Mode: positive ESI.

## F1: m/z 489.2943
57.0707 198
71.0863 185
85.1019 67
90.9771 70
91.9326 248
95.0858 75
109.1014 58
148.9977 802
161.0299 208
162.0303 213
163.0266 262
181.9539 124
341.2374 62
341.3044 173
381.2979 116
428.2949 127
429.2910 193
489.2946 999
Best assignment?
Ion C23H47NaO7P+, likely [M+Na]+ of C23H47O7P; structure open. Class: Glycerophospholipids. (p = 0.98). RT = 6.6 min.
Annotated peaks: 489.2946 C23H47NaO7P+ precursor; 381.2979 C21H42NaO4+; 341.3044 C21H41O3+; 148.9977 C2H7NaO4P+; 109.1014 C8H13+; 95.0858 C7H11+; 85.1019 C6H13+; 71.0863 C5H11+; 57.0707 C4H9+
Candidates for C23H47O7P [M+Na]+, with the chance of each: 9% CCCCCCCCCCCCCCCCCC(=O)OCC(O)COP(=O)(OC)OC (in silico); 5% CCCCCCCCCCCCCCCCCC(=O)OCC(O)COP(=O)(O)OCC (in silico); 86% none of these

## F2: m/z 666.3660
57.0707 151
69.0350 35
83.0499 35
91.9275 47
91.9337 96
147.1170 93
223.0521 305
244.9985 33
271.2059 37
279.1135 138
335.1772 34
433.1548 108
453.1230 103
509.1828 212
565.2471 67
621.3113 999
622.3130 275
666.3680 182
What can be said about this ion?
Neutral losses: C2H7N to 621.3113. Fragments with one fitting formula: 57.0707 C4H9+. Formula: undetermined. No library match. RT = 6.8 min

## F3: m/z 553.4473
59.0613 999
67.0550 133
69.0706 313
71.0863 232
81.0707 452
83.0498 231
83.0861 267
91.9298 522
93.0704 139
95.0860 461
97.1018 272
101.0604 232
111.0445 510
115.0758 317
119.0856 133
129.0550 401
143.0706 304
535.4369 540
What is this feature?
Neutral losses: H2O to 535.4369. Fragments with one fitting formula: 97.1018 C7H13+, 95.0860 C7H11+, 93.0704 C7H9+, 83.0861 C6H11+, 81.0707 C6H9+, 71.0863 C5H11+, 69.0706 C5H9+, 67.0550 C5H7+, 59.0613 C2H7N2+. Formula: undetermined. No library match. RT = 6.8 min

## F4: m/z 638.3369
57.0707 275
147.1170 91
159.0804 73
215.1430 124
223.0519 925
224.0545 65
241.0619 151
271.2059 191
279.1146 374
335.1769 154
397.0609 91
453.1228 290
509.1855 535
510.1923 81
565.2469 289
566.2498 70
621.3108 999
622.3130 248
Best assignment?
[M+NH4]+ of C33H50O7P2; best candidate, uncertain: CC(C)(C)c1ccc(OP2OCC3(CO2)COP(=O)(Oc2ccc(C(C)(C)C)cc2C(C)(C)C)OC3)c(C(C)(C)C)c1. (p = 0.55). RT = 6.8 min.
Annotated peaks: 621.3108 C33H51O7P2+; 565.2469 C29H43O7P2+; 509.1855 C25H35O7P2+; 453.1228 C21H27O7P2+; 397.0609 C17H19O7P2+; 271.2059 C19H27O+; 241.0619 C11H14O4P+; 215.1430 C15H19O+; 159.0804 C11H11O+; 147.1170 C11H15+; 57.0707 C4H9+
Candidates for C33H50O7P2 [M+NH4]+, with the chance of each: 55% CC(C)(C)c1ccc(OP2OCC3(CO2)COP(=O)(Oc2ccc(C(C)(C)C)cc2C(C)(C)C)OC3)c(C(C)(C)C)c1; 45% none of these

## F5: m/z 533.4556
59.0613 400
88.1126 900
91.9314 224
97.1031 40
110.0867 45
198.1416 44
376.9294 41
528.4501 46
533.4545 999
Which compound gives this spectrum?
Composition C32H62NaO4+; not identified further. This ion alone may not settle the call. Much of the strong signal is not assigned to this ion. RT = 7.0 min

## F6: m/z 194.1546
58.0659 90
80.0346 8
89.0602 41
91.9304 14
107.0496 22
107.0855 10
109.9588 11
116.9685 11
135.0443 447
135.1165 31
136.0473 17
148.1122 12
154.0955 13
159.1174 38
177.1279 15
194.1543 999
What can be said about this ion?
Best ion formula, uncertain: C12H20NO+. A better scan would help confirm this. RT = 7.0 min

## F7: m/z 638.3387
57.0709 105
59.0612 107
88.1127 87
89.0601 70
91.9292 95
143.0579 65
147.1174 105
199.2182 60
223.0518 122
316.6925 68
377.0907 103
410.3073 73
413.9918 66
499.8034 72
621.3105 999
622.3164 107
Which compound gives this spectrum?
Ion C33H54NO7P2+, likely [M+NH4]+ of C33H50O7P2; structure open. A better scan would help confirm this. (p = 0.71). RT = 7.2 min.
Annotated peaks: 621.3105 C33H51O7P2+; 377.0907 C15H23O7P2+; 147.1174 C11H15+; 57.0709 C4H9+
Candidates for C33H50O7P2 [M+NH4]+, with the chance of each: 39% CC(C)(C)c1ccc(OP2OCC3(CO2)COP(=O)(Oc2ccc(C(C)(C)C)cc2C(C)(C)C)OC3)c(C(C)(C)C)c1; 61% none of these

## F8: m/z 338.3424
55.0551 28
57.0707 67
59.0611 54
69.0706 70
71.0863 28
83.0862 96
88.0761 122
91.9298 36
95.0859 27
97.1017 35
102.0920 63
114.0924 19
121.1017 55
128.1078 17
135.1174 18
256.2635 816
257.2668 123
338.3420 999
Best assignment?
[M+H]+ of C22H43NO; probably N-cyclohexylhexadecanamide, CCCCCCCCCCCCCCCC(=O)NC1CCCCC1 or a near isomer. (p = 0.72). RT = 7.2 min.
Annotated peaks: 338.3420 C22H44NO+ precursor; 256.2635 C16H34NO+; 121.1017 C9H13+; 102.0920 C5H12NO+; 97.1017 C7H13+; 88.0761 C4H10NO+; 83.0862 C6H11+; 69.0706 C5H9+; 57.0707 C4H9+
Candidates for C22H43NO [M+H]+, with the chance of each: 72% N-cyclohexylhexadecanamide, CCCCCCCCCCCCCCCC(=O)NC1CCCCC1; 28% none of these

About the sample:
Source: Homo sapiens
Mass spectrometer: Q-Exactive
Preparation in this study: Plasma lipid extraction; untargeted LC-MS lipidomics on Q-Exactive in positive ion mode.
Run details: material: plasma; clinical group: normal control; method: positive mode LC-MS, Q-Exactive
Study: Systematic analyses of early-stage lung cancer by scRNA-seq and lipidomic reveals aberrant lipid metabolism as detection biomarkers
